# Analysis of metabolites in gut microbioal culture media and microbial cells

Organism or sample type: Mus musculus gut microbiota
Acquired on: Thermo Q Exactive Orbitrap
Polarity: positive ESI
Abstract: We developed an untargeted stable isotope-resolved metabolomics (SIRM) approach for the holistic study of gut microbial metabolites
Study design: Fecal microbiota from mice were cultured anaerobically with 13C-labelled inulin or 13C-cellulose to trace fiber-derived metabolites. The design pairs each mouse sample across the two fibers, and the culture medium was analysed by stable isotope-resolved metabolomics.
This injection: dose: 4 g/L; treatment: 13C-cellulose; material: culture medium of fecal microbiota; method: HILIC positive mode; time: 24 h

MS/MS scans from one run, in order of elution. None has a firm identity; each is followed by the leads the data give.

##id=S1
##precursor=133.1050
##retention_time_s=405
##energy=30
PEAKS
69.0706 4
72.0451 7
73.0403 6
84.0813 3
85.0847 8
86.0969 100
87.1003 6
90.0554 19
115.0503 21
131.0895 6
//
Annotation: Tentatively Leucine, CC(C)CC(N)C(=O)O or a related isomer (C6H13NO2, [M+H]+). Likely class: Carboxylic acids and derivatives. What was isolated is the M+1 isotope of that ion. The spectrum may be mixed.

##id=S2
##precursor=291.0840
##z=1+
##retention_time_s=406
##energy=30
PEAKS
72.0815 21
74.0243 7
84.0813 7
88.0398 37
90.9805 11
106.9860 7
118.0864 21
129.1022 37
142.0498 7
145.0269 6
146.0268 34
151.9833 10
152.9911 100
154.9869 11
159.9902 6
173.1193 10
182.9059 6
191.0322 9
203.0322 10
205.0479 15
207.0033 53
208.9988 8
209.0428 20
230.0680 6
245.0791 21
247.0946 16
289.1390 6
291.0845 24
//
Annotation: Precursor loses CO2 to 247.0946, CH2O2 to 245.0791. Low-mass fragments fit 142.0498 C6H8NO3+, 118.0864 C5H12NO2+, 88.0398 C3H6NO2+, 84.0813 C5H10N+, 74.0243 C2H4NO2+, 72.0815 C4H10N+. Ranked ion formulas (unconfirmed): C11H19N2O3S2+ (90% of fragment height). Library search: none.

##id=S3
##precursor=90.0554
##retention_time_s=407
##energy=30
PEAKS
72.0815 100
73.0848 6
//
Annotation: Composition C3H8NO2+; not identified further. Some main peaks are unassigned, so the spectrum may be mixed.

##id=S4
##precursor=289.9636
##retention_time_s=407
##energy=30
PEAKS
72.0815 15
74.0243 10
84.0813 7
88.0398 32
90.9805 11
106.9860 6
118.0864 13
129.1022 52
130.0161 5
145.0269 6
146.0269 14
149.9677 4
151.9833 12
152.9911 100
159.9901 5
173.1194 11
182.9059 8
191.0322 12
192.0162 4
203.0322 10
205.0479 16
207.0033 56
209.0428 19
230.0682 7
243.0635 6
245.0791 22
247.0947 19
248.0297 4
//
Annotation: Low-mass fragments fit 88.0398 C3H6NO2+, 84.0813 C5H10N+, 74.0243 C2H4NO2+, 72.0815 C4H10N+. No formula scored well. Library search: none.

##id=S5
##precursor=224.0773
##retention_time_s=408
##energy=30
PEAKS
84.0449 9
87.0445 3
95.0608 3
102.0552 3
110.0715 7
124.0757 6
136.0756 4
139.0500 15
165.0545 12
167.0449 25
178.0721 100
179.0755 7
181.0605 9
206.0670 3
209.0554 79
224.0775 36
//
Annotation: Ion C8H10N5O3+, likely [M+H]+ of C8H9N5O3; structure open.
Annotated peaks: m/z 84.0449 C4H6NO+; m/z 110.0715 C5H8N3+; m/z 139.0500 C6H7N2O2+ (loss of C2H3N3O); m/z 165.0545 C7H7N3O2+•; m/z 167.0449 C7H7N2O3+ (loss of CH3N3); m/z 178.0721 C7H8N5O+ (loss of CH2O2); m/z 209.0554 C7H7N5O3+•; m/z 224.0775 C8H10N5O3+ (precursor)

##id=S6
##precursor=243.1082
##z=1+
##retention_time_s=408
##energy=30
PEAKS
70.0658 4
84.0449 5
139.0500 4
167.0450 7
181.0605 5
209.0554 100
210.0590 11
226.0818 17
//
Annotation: Composition C9H15N4O4+; not identified further. Some main peaks are unassigned, so the spectrum may be mixed.

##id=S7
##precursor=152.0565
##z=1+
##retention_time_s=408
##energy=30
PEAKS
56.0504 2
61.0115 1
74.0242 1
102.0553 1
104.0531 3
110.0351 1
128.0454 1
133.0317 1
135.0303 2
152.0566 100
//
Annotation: Precursor loses NH3 to 135.0303, CH4S to 104.0531. Low-mass fragments fit 102.0553 C4H8NO2+, 74.0242 C2H4NO2+. No formula scored well. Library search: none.

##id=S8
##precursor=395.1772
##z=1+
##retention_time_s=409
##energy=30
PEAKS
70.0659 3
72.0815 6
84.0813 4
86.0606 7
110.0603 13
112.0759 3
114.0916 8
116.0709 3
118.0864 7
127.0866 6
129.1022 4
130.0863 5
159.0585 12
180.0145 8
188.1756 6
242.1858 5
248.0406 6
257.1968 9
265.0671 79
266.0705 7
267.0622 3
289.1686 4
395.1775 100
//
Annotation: Low-mass fragments fit 118.0864 C5H12NO2+, 86.0606 C4H8NO+, 72.0815 C4H10N+. No formula scored well. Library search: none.

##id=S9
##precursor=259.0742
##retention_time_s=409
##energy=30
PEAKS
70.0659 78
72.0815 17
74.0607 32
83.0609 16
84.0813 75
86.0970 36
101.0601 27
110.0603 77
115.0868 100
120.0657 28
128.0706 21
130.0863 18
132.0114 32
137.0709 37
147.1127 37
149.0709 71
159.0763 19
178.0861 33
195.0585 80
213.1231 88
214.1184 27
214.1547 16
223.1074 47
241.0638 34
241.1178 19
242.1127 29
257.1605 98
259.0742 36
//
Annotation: Ion formula probably C10H15N2O4S+. The spectrum may be mixed.
Annotated peaks: m/z 70.0659 C4H8N+; m/z 72.0815 C4H10N+; m/z 74.0607 C3H8NO+; m/z 83.0609 C4H7N2+; m/z 84.0813 C5H10N+; m/z 86.0970 C5H12N+; m/z 101.0601 C5H9O2+; m/z 110.0603 C6H8NO+; m/z 115.0868 C5H11N2O+; m/z 120.0657 C4H10NO3+; m/z 128.0706 C6H10NO2+; m/z 130.0863 C6H12NO2+; m/z 132.0114 C4H6NO2S+; m/z 137.0709 C7H9N2O+; m/z 149.0709 C8H9N2O+; m/z 159.0763 C6H11N2O3+ (loss of C4H4OS); m/z 178.0861 C10H12NO2+ (loss of H3NO2S); m/z 195.0585 C9H11N2OS+ (loss of CH2O2 + H2O); m/z 241.0638 C10H13N2O3S+ (loss of H2O); m/z 259.0742 C10H15N2O4S+ (precursor)

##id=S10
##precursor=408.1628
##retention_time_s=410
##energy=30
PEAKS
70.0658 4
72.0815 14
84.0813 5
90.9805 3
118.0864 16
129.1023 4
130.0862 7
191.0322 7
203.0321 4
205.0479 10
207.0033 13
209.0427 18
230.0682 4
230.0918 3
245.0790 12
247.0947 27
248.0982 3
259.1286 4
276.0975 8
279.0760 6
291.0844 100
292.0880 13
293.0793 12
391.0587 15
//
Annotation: Low-mass fragments fit 118.0864 C5H12NO2+, 72.0815 C4H10N+. No formula scored well. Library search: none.

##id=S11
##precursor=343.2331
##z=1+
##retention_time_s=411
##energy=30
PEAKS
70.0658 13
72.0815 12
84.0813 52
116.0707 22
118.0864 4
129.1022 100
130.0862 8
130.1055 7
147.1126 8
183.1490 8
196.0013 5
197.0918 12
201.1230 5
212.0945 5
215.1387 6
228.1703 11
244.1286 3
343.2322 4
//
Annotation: Tentatively Lys-Val-Pro, CC(C)C(NC(=O)C(N)CCCCN)C(=O)N1CCCC1C(=O)O or a related isomer (C16H30N4O4, [M+H]+). Likely class: Carboxylic acids and derivatives.
Possible structures for C16H30N4O4 [M+H]+ (probability): 0.67 Lys-Val-Pro, CC(C)C(NC(=O)C(N)CCCCN)C(=O)N1CCCC1C(=O)O; 0.33 not listed
Annotated peaks: m/z 70.0658 C4H8N+; m/z 72.0815 C4H10N+; m/z 84.0813 C5H10N+; m/z 116.0707 C5H10NO2+; m/z 118.0864 C5H12NO2+; m/z 129.1022 C6H13N2O+; m/z 130.0862 C6H12NO2+; m/z 147.1126 C6H15N2O2+; m/z 183.1490 C10H19N2O+; m/z 197.0918 C9H13N2O3+; m/z 201.1230 C9H17N2O3+; m/z 215.1387 C10H19N2O3+; m/z 228.1703 C11H22N3O2+; m/z 343.2322 C16H31N4O4+ (precursor)

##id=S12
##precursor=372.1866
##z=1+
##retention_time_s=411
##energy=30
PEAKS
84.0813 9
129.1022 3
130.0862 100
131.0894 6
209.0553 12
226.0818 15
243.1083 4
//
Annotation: Ion formula probably C14H30NO10+. The call may need more than this one scan.

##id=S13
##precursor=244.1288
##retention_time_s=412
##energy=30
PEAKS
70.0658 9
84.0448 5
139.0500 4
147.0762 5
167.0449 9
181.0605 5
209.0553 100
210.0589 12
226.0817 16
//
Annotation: Composition C10H18N3O4+; not identified further. Another ion of the same compound would help confirm this. Some main peaks are unassigned, so the spectrum may be mixed. The spectrum may be mixed.

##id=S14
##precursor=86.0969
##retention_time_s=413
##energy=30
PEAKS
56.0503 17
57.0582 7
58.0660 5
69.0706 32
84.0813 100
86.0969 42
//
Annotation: Ion C5H12N+, likely [M+H]+ of C5H11N; structure open.

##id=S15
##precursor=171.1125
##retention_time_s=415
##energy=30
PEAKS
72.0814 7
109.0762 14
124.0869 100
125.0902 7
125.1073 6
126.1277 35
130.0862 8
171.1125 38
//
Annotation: Ion C8H15N2O2+, likely [M+H]+ of C8H14N2O2; structure open.

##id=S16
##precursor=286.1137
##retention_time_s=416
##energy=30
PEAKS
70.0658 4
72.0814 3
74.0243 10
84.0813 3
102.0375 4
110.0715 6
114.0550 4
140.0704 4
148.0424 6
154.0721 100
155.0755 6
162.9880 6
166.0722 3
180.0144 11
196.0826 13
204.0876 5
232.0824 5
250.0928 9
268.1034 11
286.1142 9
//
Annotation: Ion C10H16N5O5+, likely [M+H]+ of C10H15N5O5; structure open.
Annotated peaks: m/z 70.0658 C4H8N+; m/z 74.0243 C2H4NO2+; m/z 110.0715 C5H8N3+; m/z 154.0721 C5H8N5O+; m/z 196.0826 C7H10N5O2+ (loss of C3H6O3); m/z 232.0824 C10H10N5O2+ (loss of 3 H2O); m/z 250.0928 C10H12N5O3+ (loss of 2 H2O); m/z 268.1034 C10H14N5O4+ (loss of H2O); m/z 286.1142 C10H16N5O5+ (precursor)

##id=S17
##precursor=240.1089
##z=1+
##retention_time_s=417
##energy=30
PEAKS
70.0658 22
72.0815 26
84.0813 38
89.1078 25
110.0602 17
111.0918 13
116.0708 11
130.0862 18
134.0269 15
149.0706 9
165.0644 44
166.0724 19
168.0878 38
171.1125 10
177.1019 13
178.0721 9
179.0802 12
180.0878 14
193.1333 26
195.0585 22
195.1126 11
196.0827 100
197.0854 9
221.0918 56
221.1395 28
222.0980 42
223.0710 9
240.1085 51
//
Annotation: Tentatively Dihydrobiopterin, CC(O)C(O)C1=Nc2c([nH]c(N)nc2=O)NC1 or a related isomer (C9H13N5O3, [M+H]+). Likely class: Pteridines and derivatives.
Possible structures for C9H13N5O3 [M+H]+ (probability): 0.24 Dihydrobiopterin, CC(O)C(O)C1=Nc2c([nH]c(N)nc2=O)NC1; 0.76 not listed
Annotated peaks: m/z 70.0658 C4H8N+; m/z 72.0815 C4H10N+; m/z 84.0813 C5H10N+; m/z 110.0602 C6H8NO+; m/z 111.0918 C6H11N2+; m/z 116.0708 C5H10NO2+; m/z 130.0862 C6H12NO2+; m/z 149.0706 C8H9N2O+ (loss of CH5N3O2); m/z 165.0644 C6H7N5O+•; m/z 166.0724 C6H8N5O+ (loss of C3H6O2); m/z 168.0878 C6H10N5O+ (loss of C3H4O2); m/z 177.1019 C8H11N5+•; m/z 178.0721 C7H8N5O+ (loss of C2H6O2); m/z 179.0802 C7H9N5O+•; m/z 180.0878 C7H10N5O+ (loss of C2H4O2); m/z 195.1126 C8H13N5O+•; m/z 196.0827 C7H10N5O2+ (loss of C2H4O); m/z 221.0918 C9H11N5O2+•; m/z 222.0980 C9H12N5O2+ (loss of H2O); m/z 240.1085 C9H14N5O3+ (precursor)

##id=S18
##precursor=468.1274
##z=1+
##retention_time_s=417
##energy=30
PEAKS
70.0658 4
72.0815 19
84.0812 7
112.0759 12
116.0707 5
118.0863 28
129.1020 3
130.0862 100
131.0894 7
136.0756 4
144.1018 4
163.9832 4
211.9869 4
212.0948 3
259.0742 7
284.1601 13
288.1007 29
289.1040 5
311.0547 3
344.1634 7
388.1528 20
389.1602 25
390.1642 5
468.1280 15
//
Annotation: Low-mass fragments fit 118.0863 C5H12NO2+, 84.0812 C5H10N+, 72.0815 C4H10N+. No formula scored well. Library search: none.

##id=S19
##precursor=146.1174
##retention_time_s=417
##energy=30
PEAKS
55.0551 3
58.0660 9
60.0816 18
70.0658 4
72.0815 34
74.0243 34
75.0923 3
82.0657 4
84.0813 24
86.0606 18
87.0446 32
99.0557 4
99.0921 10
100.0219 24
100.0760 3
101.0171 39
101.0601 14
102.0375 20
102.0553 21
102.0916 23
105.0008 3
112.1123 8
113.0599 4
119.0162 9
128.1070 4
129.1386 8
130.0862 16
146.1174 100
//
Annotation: Composition C7H16NO2+; not identified further.
Annotated peaks: m/z 55.0551 C4H7+ (loss of C3H9NO2); m/z 58.0660 C3H8N+ (loss of C4H8O2); m/z 60.0816 C3H10N+ (loss of C4H6O2); m/z 70.0658 C4H8N+ (loss of C3H8O2); m/z 72.0815 C4H10N+ (loss of C3H6O2); m/z 74.0243 C2H4NO2+ (loss of C5H12); m/z 82.0657 C5H8N+ (loss of C2H8O2); m/z 84.0813 C5H10N+ (loss of C2H6O2); m/z 86.0606 C4H8NO+ (loss of C3H8O); m/z 87.0446 C4H7O2+ (loss of C3H9N); m/z 100.0760 C5H10NO+ (loss of C2H6O); m/z 101.0601 C5H9O2+ (loss of C2H7N); m/z 102.0553 C4H8NO2+ (loss of C3H8); m/z 102.0916 C5H12NO+ (loss of C2H4O); m/z 128.1070 C7H14NO+ (loss of H2O); m/z 130.0862 C6H12NO2+ (loss of CH4); m/z 146.1174 C7H16NO2+ (precursor)
